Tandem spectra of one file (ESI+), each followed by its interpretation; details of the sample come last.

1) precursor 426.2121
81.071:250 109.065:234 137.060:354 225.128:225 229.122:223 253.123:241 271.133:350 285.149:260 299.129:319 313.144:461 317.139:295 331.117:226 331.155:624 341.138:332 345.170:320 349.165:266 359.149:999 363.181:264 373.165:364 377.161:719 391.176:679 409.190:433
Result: Likely formula C21H28O8 ([M+NH4]+, ion C21H32NO8+). Confidence 0.95. Elutes at 433 s.
Peak formulas, by exact mass: 81.071 C6H9+; 109.065 C7H9O+; 137.060 C8H9O2+; 225.128 C16H17O+; 229.122 C15H17O2+ (C6H15NO6 lost); 285.149 C18H21O3+ (C3H11NO5 lost); 299.129 C18H19O4+ (C3H13NO4 lost); 313.144 C19H21O4+ (C2H11NO4 lost); 317.139 C18H21O5+ (C3H11NO3 lost); 331.155 C19H23O5+ (C2H9NO3 lost); 345.170 C20H25O5+ (CH7NO3 lost); 349.165 C19H25O6+ (C2H7NO2 lost); 363.181 C20H27O6+ (CH5NO2 lost); 373.165 C21H25O6+ (2 H2O + NH3 lost); 377.161 C20H25O7+ (CH7NO lost); 391.176 C21H27O7+ (H2O + NH3 lost)

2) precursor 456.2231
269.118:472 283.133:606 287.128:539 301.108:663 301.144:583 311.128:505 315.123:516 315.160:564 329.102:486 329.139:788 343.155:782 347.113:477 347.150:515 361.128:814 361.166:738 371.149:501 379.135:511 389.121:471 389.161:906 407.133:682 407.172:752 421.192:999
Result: Composition C22H34NO9+; not identified further. Elutes at 419 s.

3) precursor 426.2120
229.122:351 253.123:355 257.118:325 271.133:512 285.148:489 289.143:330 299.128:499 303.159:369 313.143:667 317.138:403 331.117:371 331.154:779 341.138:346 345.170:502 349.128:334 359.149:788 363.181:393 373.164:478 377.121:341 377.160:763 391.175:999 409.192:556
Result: Likely formula C21H28O8 ([M+NH4]+, ion C21H32NO8+). Elutes at 427 s.

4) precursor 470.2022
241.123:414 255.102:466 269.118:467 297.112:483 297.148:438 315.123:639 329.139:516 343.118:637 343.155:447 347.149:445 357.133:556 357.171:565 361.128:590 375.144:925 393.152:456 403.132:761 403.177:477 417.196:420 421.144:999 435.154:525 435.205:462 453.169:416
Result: Likely formula C22H28O10 ([M+NH4]+, ion C22H32NO10+). Elutes at 420 s.

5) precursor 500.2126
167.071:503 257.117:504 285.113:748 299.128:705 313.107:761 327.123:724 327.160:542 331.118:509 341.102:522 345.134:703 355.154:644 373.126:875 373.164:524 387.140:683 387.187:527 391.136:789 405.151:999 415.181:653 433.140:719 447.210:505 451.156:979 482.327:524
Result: Composition C23H34NO11+; not identified further. This scan alone may not settle the call. Elutes at 426 s.

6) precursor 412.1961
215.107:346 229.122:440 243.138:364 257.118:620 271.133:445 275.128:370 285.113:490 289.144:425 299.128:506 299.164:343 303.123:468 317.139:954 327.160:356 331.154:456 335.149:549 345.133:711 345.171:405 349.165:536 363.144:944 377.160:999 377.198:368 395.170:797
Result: Likely formula C20H26O8 ([M+NH4]+, ion C20H30NO8+). Confidence 0.99. Elutes at 424 s.
Peak formulas, by exact mass: 215.107 C14H15O2+ (C6H15NO6 lost); 229.122 C15H17O2+ (C5H13NO6 lost); 243.138 C16H19O2+ (C4H11NO6 lost); 271.133 C17H19O3+ (C3H11NO5 lost); 275.128 C16H19O4+ (C4H11NO4 lost); 285.113 C17H17O4+ (C3H13NO4 lost); 289.144 C17H21O4+ (C3H9NO4 lost); 299.128 C18H19O4+ (C2H11NO4 lost); 299.164 C19H23O3+ (CH7NO5 lost); 303.123 C17H19O5+ (C3H11NO3 lost); 317.139 C18H21O5+ (C2H9NO3 lost); 331.154 C19H23O5+ (CH7NO3 lost); 335.149 C18H23O6+ (C2H7NO2 lost); 349.165 C19H25O6+ (CH5NO2 lost); 363.144 C19H23O7+ (CH7NO lost)

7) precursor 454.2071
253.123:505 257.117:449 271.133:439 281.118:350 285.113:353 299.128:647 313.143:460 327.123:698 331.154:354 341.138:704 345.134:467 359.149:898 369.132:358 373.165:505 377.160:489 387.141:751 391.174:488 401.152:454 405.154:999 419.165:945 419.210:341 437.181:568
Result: Composition C22H32NO9+; not identified further. Elutes at 421 s.

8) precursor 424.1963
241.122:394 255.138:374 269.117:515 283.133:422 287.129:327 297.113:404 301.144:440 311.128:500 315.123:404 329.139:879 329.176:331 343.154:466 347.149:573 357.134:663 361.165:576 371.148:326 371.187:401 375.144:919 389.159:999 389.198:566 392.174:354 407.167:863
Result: Composition C21H30NO8+; not identified further. Confidence 0.99. Elutes at 429 s.
Peak formulas, by exact mass: 241.122 C16H17O2+ (C5H13NO6 lost); 255.138 C17H19O2+ (C4H11NO6 lost); 283.133 C18H19O3+ (C3H11NO5 lost); 287.129 C17H19O4+ (C4H11NO4 lost); 297.113 C18H17O4+ (C3H13NO4 lost); 301.144 C18H21O4+ (C3H9NO4 lost); 329.139 C19H21O5+ (C2H9NO3 lost); 329.176 C20H25O4+ (CH5NO4 lost); 343.154 C20H23O5+ (CH7NO3 lost); 347.149 C19H23O6+ (C2H7NO2 lost); 357.134 C20H21O6+ (CH9NO2 lost); 361.165 C20H25O6+ (CH5NO2 lost)

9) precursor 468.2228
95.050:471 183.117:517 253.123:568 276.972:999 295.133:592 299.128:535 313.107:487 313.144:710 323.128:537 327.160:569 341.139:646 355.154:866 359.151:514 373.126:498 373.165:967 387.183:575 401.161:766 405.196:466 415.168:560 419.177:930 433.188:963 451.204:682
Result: Likely formula C23H30O9 ([M+NH4]+, ion C23H34NO9+). Confidence 0.96. Elutes at 424 s.
Peak formulas, by exact mass: 95.050 C6H7O+; 183.117 C14H15+; 253.123 C17H17O2+; 323.128 C20H19O4+ (C3H15NO5 lost); 327.160 C20H23O4+ (C3H11NO5 lost); 341.139 C20H21O5+ (C3H13NO4 lost); 359.151 C20H23O6+ (C3H11NO3 lost); 373.165 C21H25O6+ (C2H9NO3 lost); 387.183 C22H27O6+ (CH7NO3 lost); 401.161 C22H25O7+ (CH9NO2 lost); 433.188 C23H29O8+ (H2O + NH3 lost)

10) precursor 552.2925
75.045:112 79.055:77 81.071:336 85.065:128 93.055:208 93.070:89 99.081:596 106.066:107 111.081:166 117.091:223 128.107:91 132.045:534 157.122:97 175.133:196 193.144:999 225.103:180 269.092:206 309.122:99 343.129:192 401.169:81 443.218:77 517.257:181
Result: Tentative composition C27H42N3O9+. This ion alone may not settle the call. Confidence 0.62. Elutes at 430 s.
Peak formulas, by exact mass: 75.045 C3H7O2+; 79.055 C6H7+; 81.071 C6H9+; 85.065 C5H9O+; 93.055 C3H9O3+; 93.070 C7H9+; 99.081 C6H11O+; 106.066 C7H8N+; 111.081 C7H11O+; 117.091 C6H13O2+; 128.107 C7H14NO+; 132.045 C8H6NO+; 157.122 C9H17O2+; 175.133 C9H19O3+; 193.144 C9H21O4+; 225.103 C14H13N2O+; 269.092 C15H13N2O3+; 443.218 C24H31N2O6+ (C3H11NO3 lost); 517.257 C27H37N2O8+ (H2O + NH3 lost)

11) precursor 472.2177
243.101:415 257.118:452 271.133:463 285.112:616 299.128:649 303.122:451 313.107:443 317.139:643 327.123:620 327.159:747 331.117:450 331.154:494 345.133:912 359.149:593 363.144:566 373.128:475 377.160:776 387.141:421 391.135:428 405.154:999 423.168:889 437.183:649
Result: Likely formula C22H30O10 ([M+NH4]+, ion C22H34NO10+). Elutes at 425 s.

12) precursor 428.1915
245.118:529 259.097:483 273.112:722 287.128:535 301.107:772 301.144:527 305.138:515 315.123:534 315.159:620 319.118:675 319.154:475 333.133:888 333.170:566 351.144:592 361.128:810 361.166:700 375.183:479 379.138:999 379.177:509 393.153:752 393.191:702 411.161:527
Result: Likely formula C20H26O9 ([M+NH4]+, ion C20H30NO9+). Elutes at 426 s.

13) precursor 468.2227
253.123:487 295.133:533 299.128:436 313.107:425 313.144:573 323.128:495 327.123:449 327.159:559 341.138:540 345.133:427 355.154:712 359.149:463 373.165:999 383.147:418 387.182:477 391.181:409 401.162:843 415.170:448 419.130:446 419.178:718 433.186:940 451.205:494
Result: Likely formula C23H30O9 ([M+NH4]+, ion C23H34NO9+). Elutes at 433 s.

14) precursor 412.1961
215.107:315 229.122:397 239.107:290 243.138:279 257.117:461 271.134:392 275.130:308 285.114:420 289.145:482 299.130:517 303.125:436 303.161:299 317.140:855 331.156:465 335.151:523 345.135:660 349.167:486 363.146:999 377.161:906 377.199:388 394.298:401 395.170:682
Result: Likely formula C20H26O8 ([M+NH4]+, ion C20H30NO8+). Confidence 0.99. Elutes at 430 s.
Peak formulas, by exact mass: 215.107 C14H15O2+ (C6H15NO6 lost); 229.122 C15H17O2+ (C5H13NO6 lost); 243.138 C16H19O2+ (C4H11NO6 lost); 271.134 C17H19O3+ (C3H11NO5 lost); 275.130 C16H19O4+ (C4H11NO4 lost); 285.114 C17H17O4+ (C3H13NO4 lost); 289.145 C17H21O4+ (C3H9NO4 lost); 299.130 C18H19O4+ (C2H11NO4 lost); 303.125 C17H19O5+ (C3H11NO3 lost); 303.161 C18H23O4+ (C2H7NO4 lost); 331.156 C19H23O5+ (CH7NO3 lost); 345.135 C19H21O6+ (CH9NO2 lost); 349.167 C19H25O6+ (CH5NO2 lost); 377.161 C20H25O7+ (H2O + NH3 lost)

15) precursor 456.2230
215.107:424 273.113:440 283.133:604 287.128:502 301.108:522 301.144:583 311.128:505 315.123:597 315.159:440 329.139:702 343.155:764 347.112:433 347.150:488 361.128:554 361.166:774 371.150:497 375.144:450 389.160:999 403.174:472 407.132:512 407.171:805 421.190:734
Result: Likely formula C22H30O9 ([M+NH4]+, ion C22H34NO9+). Elutes at 431 s.

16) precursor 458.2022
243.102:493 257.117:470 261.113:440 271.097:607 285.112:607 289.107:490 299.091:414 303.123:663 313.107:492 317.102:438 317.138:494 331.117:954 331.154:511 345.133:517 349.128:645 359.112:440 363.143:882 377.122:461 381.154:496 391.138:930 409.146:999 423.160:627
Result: Likely formula C21H28O10 ([M+NH4]+, ion C21H32NO10+). Elutes at 424 s.

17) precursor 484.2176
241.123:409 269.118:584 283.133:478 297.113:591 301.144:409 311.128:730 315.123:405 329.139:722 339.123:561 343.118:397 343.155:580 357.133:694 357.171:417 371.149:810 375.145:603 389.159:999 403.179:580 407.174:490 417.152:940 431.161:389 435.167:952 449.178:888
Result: Likely formula C23H30O10 ([M+NH4]+, ion C23H34NO10+). Confidence 0.96. Elutes at 421 s.
Peak formulas, by exact mass: 241.123 C16H17O2+; 301.144 C18H21O4+ (C5H13NO6 lost); 339.123 C20H19O5+ (C3H15NO5 lost); 343.155 C20H23O5+ (C3H11NO5 lost); 357.133 C20H21O6+ (C3H13NO4 lost); 357.171 C21H25O5+ (C2H9NO5 lost); 371.149 C21H23O6+ (C2H11NO4 lost); 375.145 C20H23O7+ (C3H11NO3 lost); 435.167 C22H27O9+ (CH7NO lost)

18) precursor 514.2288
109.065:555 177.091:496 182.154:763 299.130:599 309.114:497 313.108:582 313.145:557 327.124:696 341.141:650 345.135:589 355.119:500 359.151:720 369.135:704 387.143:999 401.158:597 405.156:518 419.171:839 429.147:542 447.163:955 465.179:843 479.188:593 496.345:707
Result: Composition C24H36NO11+; not identified further. Elutes at 432 s.

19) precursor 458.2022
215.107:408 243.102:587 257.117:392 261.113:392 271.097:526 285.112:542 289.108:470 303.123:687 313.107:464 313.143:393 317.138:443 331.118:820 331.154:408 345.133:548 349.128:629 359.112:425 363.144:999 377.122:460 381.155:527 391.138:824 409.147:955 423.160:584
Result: Likely formula C21H28O10 ([M+NH4]+, ion C21H32NO10+). Elutes at 430 s.

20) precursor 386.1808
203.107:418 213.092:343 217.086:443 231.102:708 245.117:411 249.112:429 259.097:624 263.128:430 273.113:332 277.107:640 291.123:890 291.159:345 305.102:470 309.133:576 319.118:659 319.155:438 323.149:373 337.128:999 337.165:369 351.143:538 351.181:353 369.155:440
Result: Likely formula C18H24O8 ([M+NH4]+, ion C18H28NO8+). Confidence 1.00. Elutes at 432 s.
Peak formulas, by exact mass: 203.107 C13H15O2+ (C5H13NO6 lost); 245.117 C15H17O3+ (C3H11NO5 lost); 249.112 C14H17O4+ (C4H11NO4 lost); 259.097 C15H15O4+ (C3H13NO4 lost); 263.128 C15H19O4+ (C3H9NO4 lost); 273.113 C16H17O4+ (C2H11NO4 lost); 277.107 C15H17O5+ (C3H11NO3 lost); 291.123 C16H19O5+ (C2H9NO3 lost); 305.102 C16H17O6+ (C2H11NO2 lost); 309.133 C16H21O6+ (C2H7NO2 lost); 319.118 C17H19O6+ (CH9NO2 lost); 369.155 C18H25O8+ (NH3 lost)

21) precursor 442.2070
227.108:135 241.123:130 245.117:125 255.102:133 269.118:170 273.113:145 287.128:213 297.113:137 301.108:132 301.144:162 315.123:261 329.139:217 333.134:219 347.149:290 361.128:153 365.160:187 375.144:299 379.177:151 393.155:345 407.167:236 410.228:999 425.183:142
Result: Likely formula C21H28O9 ([M+NH4]+, ion C21H32NO9+). Confidence 0.95. Elutes at 431 s.
Peak formulas, by exact mass: 227.108 C15H15O2+; 241.123 C16H17O2+; 245.117 C15H17O3+ (C6H15NO6 lost); 297.113 C18H17O4+ (C3H15NO5 lost); 301.144 C18H21O4+ (C3H11NO5 lost); 315.123 C18H19O5+ (C3H13NO4 lost); 329.139 C19H21O5+ (C2H11NO4 lost); 333.134 C18H21O6+ (C3H11NO3 lost); 347.149 C19H23O6+ (C2H9NO3 lost); 361.128 C19H21O7+ (C2H11NO2 lost); 365.160 C19H25O7+ (C2H7NO2 lost); 379.177 C20H27O7+ (CH5NO2 lost); 393.155 C20H25O8+ (CH7NO lost); 425.183 C21H29O9+ (NH3 lost)

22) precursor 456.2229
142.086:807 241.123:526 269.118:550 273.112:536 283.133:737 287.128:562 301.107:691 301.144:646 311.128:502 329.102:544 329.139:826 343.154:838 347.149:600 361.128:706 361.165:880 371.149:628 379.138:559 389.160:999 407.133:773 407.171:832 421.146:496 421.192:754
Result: Composition C22H34NO9+; not identified further. Elutes at 425 s.

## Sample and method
Source given for the study: environmental samples
Mass spectrometer: Q Exactive
Run details: setting: California Current Ecosystem, open ocean; material: seawater dissolved organic matter; extract: solid-phase extraction, PPL cartridge
Project: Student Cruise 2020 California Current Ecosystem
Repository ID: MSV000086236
